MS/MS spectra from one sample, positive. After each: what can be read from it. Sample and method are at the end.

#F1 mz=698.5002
81.070:7[C6H9+] 83.049:4 83.086:6[C6H11+] 85.101:6[C6H13+] 91.054:3 95.086:11[C7H11+] 97.101:7[C7H13+] 107.086:5[C8H11+] 109.101:6[C8H13+] 111.044:10[C6H7O2+] 111.117:3 119.086:100[C9H11+] 120.089:11 123.117:5 129.055:8[C6H9O3+] 133.065:3 135.080:13[C9H11O+] 267.268:12[C18H35O+] 413.326:12[C24H45O5+] 414.330:4 447.348:3 547.400:4
Assignment: [M+NH4]+ of C42H64O7; a weak lead is CCCCCCCCCCCCCCCCCC(=O)OCC(O)C1OC(c2ccc(C)c(C)c2)OC2COC(c3ccc(C)c(C)c3)OC21 or something close to it. Confidence 0.56. RT = 544 s.
Candidates for C42H64O7 [M+NH4]+, with the chance of each: CCCCCCCCCCCCCCCCCC(=O)OCC(O)C1OC(c2ccc(C)c(C)c2)OC2COC(c3ccc(C)c(C)c3)OC21 0.56; something else 0.44

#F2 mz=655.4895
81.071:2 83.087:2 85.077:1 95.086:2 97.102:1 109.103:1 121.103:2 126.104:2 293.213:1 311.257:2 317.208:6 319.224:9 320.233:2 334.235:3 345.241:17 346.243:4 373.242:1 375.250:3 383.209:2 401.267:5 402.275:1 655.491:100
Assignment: By mass alone: 97.102 C7H13+, 95.086 C7H11+, 81.071 C6H9+. No formula scored well. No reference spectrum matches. RT = 545 s

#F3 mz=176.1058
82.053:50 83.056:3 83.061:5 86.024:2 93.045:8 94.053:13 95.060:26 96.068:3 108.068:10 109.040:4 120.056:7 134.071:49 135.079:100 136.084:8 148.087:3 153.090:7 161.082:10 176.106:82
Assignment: No formula scored well. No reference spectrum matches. RT = 545 s

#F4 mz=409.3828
81.070:67[C6H9+] 83.086:22[C6H11+] 93.070:17[C7H9+] 95.086:86[C7H11+] 97.101:18[C7H13+] 107.085:34[C8H11+] 109.101:62[C8H13+] 121.101:37 123.117:42 133.101:17[C10H13+] 135.117:36 137.132:30[C10H17+] 147.117:19[C11H15+] 149.133:40 161.133:22[C12H17+] 163.148:30[C12H19+] 175.148:20[C13H19+] 177.164:31[C13H21+] 189.164:20[C14H21+] 203.179:20[C15H23+] 231.211:19[C17H27+] 409.382:100[C30H49+ (precursor)]
Assignment: The ion is C30H49+. A better scan would help confirm this. Confidence 0.98. RT = 546 s

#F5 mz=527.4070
81.070:13[C6H9+] 83.086:6[C6H11+] 95.086:10[C7H11+] 109.101:9[C8H13+] 121.103:6 135.118:5 236.237:20 249.186:7[C16H25O2+] 250.257:6 264.268:24 265.276:7 273.182:50[C16H26NaO2+] 274.186:8 275.198:8[C16H28NaO2+] 282.278:11 299.198:14[C18H28NaO2+] 300.295:5 301.213:64[C18H30NaO2+] 302.217:14 313.279:7 510.487:16 527.407:100[C32H56NaO4+ (precursor)]
Assignment: [M+Na]+ of C32H56O4; a weak lead is CCC=CCC=CCC=CCCCCCCCC(=O)OC(CCCCCCCC)CCCCC(=O)O or something close to it. Likely class: Fatty Acyls. Confidence 0.50. RT = 547 s

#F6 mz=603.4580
81.070:3[C6H9+] 83.086:2[C6H11+] 95.086:4[C7H11+] 109.101:2[C8H13+] 121.102:2 135.118:2 279.119:2[C13H20NaO5+] 285.242:4[C17H33O3+] 291.193:7[C16H28NaO3+] 293.208:17[C16H30NaO3+] 294.217:3 307.224:4[C17H32NaO3+] 311.263:3 313.278:1 319.224:7[C18H32NaO3+] 320.233:2 321.239:12[C18H34NaO3+] 347.218:2[C19H32NaO4+] 349.235:7[C19H34NaO4+] 375.250:5[C21H36NaO4+] 377.266:8[C21H38NaO4+] 603.458:100[C35H64NaO6+ (precursor)]
Assignment: Best ion formula, uncertain: C35H64NaO6+. RT = 548 s

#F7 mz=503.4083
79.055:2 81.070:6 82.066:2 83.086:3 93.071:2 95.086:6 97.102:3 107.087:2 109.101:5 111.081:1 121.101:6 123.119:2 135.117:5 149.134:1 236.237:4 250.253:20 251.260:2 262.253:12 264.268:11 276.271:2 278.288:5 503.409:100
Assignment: By mass alone: 111.081 C7H11O+, 109.101 C8H13+, 95.086 C7H11+, 93.071 C7H9+, 83.086 C6H11+, 82.066 C5H8N+, 81.070 C6H9+, 79.055 C6H7+. No formula scored well. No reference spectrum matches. RT = 548 s

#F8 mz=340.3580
81.070:9[C6H9+] 83.086:12[C6H11+] 85.101:100[C6H13+] 86.105:9 88.076:8[C4H10NO+] 95.086:12[C7H11+] 97.101:12[C7H13+] 98.104:3 99.117:8[C7H15+] 102.091:5[C5H12NO+] 107.086:3 109.101:8[C8H13+] 111.117:5[C8H15+] 113.133:4 121.101:3 123.117:3 135.117:3 280.263:4 298.273:9 299.296:11 300.298:3 340.357:99[C22H46NO+ (precursor)]
Assignment: Best ion formula, uncertain: C22H46NO+. Confidence 0.82. RT = 549 s

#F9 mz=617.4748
81.070:2[C6H9+] 83.086:1[C6H11+] 95.086:2[C7H11+] 97.102:1[C7H13+] 109.101:2[C8H13+] 112.087:1 123.118:1 279.193:1[C15H28NaO3+] 291.192:2[C16H28NaO3+] 293.207:2[C16H30NaO3+] 299.263:1 305.208:4[C17H30NaO3+] 307.224:3[C17H32NaO3+] 313.272:3[C19H37O3+] 314.281:1 319.224:9[C18H32NaO3+] 320.228:2 321.240:1[C18H34NaO3+] 361.242:1 363.251:2[C20H36NaO4+] 375.251:2[C21H36NaO4+] 617.475:100[C36H66NaO6+ (precursor)]
Assignment: Best ion formula, uncertain: C36H66NaO6+. RT = 550 s

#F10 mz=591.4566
81.070:6[C6H9+] 83.086:2[C6H11+] 85.076:5 85.102:1[C6H13+] 93.071:2[C7H9+] 95.086:6[C7H11+] 97.101:2[C7H13+] 105.070:1[C8H9+] 107.087:2 109.101:3[C8H13+] 121.101:3 123.118:2 135.117:2 279.193:5[C15H28NaO3+] 293.208:11[C16H30NaO3+] 294.212:3 299.258:3[C18H35O3+] 307.229:2[C19H31O3+] 313.278:2 337.240:1 349.236:4[C19H34NaO4+] 591.458:100[C34H64NaO6+ (precursor)]
Assignment: Best ion formula, uncertain: C34H64NaO6+. RT = 551 s

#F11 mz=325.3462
81.070:20[C6H9+] 83.086:80[C6H11+] 84.089:8 85.101:40[C6H13+] 93.070:6 95.086:23[C7H11+] 97.101:100[C7H13+] 98.105:9 107.086:6 109.101:12[C8H13+] 111.117:51[C8H15+] 116.053:11 121.101:10 123.117:8 125.132:13[C9H17+] 135.117:9 149.133:7 163.148:5 248.245:5 266.254:6 284.294:7 285.278:14
Assignment: Tentatively the lipid FOH 22:1 (C22H44O, [M+H]+). Confidence 0.53. RT = 553 s

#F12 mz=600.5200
81.070:33[C6H9+] 83.086:26[C6H11+] 85.101:19[C6H13+] 95.086:41[C7H11+] 97.101:23[C7H13+] 109.101:32[C8H13+] 121.101:15 123.117:16 127.112:14[C8H15O+] 135.117:14 237.221:13[C16H29O+] 285.242:57[C17H33O3+] 291.193:32 299.257:15[C18H35O3+] 311.257:23[C19H35O3+] 313.273:100[C19H37O3+] 314.277:20 327.253:31[C19H35O4+] 355.284:12[C21H39O4+] 549.489:14 565.483:57[C35H65O5+ loss of H2O + NH3] 566.486:27
Assignment: Best ion formula, uncertain: C35H70NO6+. RT = 555 s

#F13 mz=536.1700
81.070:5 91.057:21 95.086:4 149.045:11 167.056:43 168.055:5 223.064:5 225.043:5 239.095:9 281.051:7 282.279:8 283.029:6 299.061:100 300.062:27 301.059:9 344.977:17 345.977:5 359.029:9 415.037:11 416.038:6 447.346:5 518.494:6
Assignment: Likely siloxane background ion. Confidence 0.95. RT = 557 s

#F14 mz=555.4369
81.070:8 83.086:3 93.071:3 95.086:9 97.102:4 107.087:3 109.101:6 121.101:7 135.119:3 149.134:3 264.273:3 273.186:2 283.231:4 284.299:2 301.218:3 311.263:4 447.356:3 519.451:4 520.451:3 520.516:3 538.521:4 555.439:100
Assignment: By mass alone: 109.101 C8H13+, 95.086 C7H11+, 93.071 C7H9+, 83.086 C6H11+, 81.070 C6H9+. No formula scored well. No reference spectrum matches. RT = 558 s

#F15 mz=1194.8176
83.049:12[C5H7O+] 107.049:22[C7H7O+ hydroxybenzyl] 149.060:13[C9H9O2+] 163.112:42[C11H15O+] 205.123:12[C13H17O2+] 219.175:100[C15H23O+ (*Cc1cc(C(C)(C)C)c(O)c(C(C)(C)C)c1)] 220.178:16 415.175:13[C23H27O7+] 563.228:81 564.231:26 619.290:43 620.294:15 675.353:38[C40H51O9+] 676.357:15 729.291:25[C41H45O12+] 730.294:12 731.415:39[C44H59O9+] 732.418:19 785.353:13[C45H53O12+] 786.356:7 787.479:10[C48H67O9+] 843.543:8[C52H75O9+]
Assignment: Likely Antioxidant 1010, CC(C)(C)c1cc(CCC(=O)OCC(COC(=O)CCc2cc(C(C)(C)C)c(O)c(C(C)(C)C)c2)(COC(=O)CCc2cc(C(C)(C)C)c(O)c(C(C)(C)C)c2)COC(=O)CCc2cc(C(C)(C)C)c(O)c(C(C)(C)C)c2)cc(C(C)(C)C)c1O (C73H108O12, [M+NH4]+). Confidence 0.83. RT = 558 s.
Candidates for C73H108O12 [M+NH4]+, with the chance of each: Antioxidant 1010, CC(C)(C)c1cc(CCC(=O)OCC(COC(=O)CCc2cc(C(C)(C)C)c(O)c(C(C)(C)C)c2)(COC(=O)CCc2cc(C(C)(C)C)c(O)c(C(C)(C)C)c2)COC(=O)CCc2cc(C(C)(C)C)c(O)c(C(C)(C)C)c2)cc(C(C)(C)C)c1O 0.83; something else 0.17

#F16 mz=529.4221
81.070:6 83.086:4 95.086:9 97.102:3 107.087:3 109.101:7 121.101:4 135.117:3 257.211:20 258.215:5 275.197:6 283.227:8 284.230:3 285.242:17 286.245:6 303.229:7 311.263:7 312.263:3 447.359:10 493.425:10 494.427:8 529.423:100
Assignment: By mass alone: 109.101 C8H13+, 95.086 C7H11+, 83.086 C6H11+, 81.070 C6H9+. No formula scored well. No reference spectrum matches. RT = 558 s

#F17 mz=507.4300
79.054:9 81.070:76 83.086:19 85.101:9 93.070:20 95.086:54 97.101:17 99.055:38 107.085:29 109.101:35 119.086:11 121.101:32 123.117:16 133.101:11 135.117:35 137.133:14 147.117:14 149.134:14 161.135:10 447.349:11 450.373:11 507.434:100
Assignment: By mass alone: 147.117 C11H15+, 137.133 C10H17+, 133.101 C10H13+, 119.086 C9H11+, 109.101 C8H13+, 107.085 C8H11+, 99.055 C4H7N2O+, 97.101 C7H13+, 95.086 C7H11+, 93.070 C7H9+, 85.101 C6H13+, 83.086 C6H11+, 81.070 C6H9+, 79.054 C6H7+. Ranked ion formulas (unconfirmed): C34H55N2O+, score 0.43. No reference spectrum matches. RT = 559 s

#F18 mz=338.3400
81.070:38[C6H9+] 83.086:86[C6H11+] 85.101:41[C6H13+] 93.070:15[C7H9+] 95.086:41[C7H11+] 97.065:17[C6H9O+] 97.101:100[C7H13+] 100.076:12[C5H10NO+] 107.086:16[C8H11+] 109.101:25[C8H13+] 111.081:16[C7H11O+] 111.117:52[C8H15+] 114.091:12[C6H12NO+] 121.101:25 123.117:15 125.132:16[C9H17+] 135.117:28 149.133:23 163.148:13[C12H19+] 303.304:25[C22H39+ loss of H2O + NH3] 321.315:27[C22H41O+ loss of NH3] 338.341:59[C22H44NO+ (precursor)]
Assignment: Tentatively the lipid FA 22:1 amide (C22H43NO, [M+H]+). Confidence 0.52. RT = 561 s

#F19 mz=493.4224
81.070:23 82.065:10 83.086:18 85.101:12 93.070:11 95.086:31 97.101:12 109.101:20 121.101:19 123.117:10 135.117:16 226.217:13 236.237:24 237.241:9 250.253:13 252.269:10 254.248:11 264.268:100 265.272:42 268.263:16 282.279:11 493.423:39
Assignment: Best ion formula, uncertain: C31H57O4+. A better scan would help confirm this. Some main peaks are unassigned, so the spectrum may be mixed. RT = 561 s

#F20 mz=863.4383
81.071:1[C6H9+] 83.086:1[C6H11+] 95.086:2[C7H11+] 97.102:1[C7H13+] 109.102:1[C8H13+] 119.087:1 121.102:1 135.118:1 549.497:1 561.263:4 562.275:1 729.361:3 730.380:2[C36H58O15+•] 863.438:100[C43H68NaO16+ (precursor)]
Assignment: Best ion formula, uncertain: C43H68NaO16+. A better scan would help confirm this. Confidence 0.76. RT = 562 s

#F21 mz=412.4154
81.070:9[C6H9+] 83.086:8[C6H11+] 85.101:12[C6H13+] 95.086:15[C7H11+] 97.101:7[C7H13+] 107.086:1 109.101:7[C8H13+] 111.118:4 123.118:3 133.066:3 137.134:2 185.156:3 254.288:4 259.221:4 260.223:1 272.298:1 394.358:2 394.404:18[C26H52NO+ loss of H2O] 395.397:42 396.391:15 397.400:1 412.415:100[C26H54NO2+ (precursor)]
Assignment: Best ion formula, uncertain: C26H54NO2+. Confidence 0.59. RT = 563 s.
Candidates for C26H53NO2 [M+H]+, with the chance of each: NAE 24:0, CCCCCCCCCCCCCCCCCCCCCCCC(=O)NCCO 0.25; something else 0.75

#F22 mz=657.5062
81.070:2[C6H9+] 83.086:1[C6H11+] 95.085:3[C7H11+] 97.102:1[C7H13+] 109.102:1 121.103:2 135.119:1 311.262:1 313.279:2 319.224:14[C18H32NaO3+] 320.229:3 321.240:2[C18H34NaO3+] 339.296:2 345.240:8[C20H34NaO3+] 346.245:2 347.256:3[C20H36NaO3+] 375.251:4[C21H36NaO4+] 376.260:2 401.274:2 403.286:1[C25H39O4+] 497.385:3[C29H53O6+] 657.507:100[C39H70NaO6+ (precursor)]
Assignment: Best ion formula, uncertain: C39H70NaO6+. RT = 565 s

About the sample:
Organisms in the study include: Homo sapiens, Propionibacterium acnes
MS platform: Q Exactive
Preparation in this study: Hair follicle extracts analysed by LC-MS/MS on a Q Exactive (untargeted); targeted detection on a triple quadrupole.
Material: hair follicle extract
Study: hair follicles propimycin detection
